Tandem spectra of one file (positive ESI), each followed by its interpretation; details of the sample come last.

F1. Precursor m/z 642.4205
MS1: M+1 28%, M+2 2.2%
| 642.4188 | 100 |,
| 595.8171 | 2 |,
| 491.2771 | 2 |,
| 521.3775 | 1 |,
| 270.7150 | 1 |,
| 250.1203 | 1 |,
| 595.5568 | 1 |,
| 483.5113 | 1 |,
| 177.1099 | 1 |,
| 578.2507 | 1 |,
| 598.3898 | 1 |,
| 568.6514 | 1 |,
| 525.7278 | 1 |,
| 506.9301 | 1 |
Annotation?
No confident match or formula. RT 11.3 min. CE 15.

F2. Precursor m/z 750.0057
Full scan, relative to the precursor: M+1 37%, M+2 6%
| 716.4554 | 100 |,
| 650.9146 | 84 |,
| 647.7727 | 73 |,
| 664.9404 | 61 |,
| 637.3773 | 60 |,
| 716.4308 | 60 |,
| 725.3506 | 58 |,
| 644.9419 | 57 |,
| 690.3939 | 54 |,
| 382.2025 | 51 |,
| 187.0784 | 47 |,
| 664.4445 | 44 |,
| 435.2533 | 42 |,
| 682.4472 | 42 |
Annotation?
No annotation. RT 11.2 min. CE 15.

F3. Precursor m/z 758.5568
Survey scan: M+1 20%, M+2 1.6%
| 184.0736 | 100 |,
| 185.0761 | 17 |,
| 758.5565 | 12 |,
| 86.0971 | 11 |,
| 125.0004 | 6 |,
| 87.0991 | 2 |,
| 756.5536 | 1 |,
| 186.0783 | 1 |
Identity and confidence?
Probably PC 34:3, C42H78NO8P, as [M+H]+. What was isolated is the M+2 isotope of that ion. Confidence 0.83. RT 12.8 min. CE 15.

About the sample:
Acquired on: Waters SYNAPT G2-S
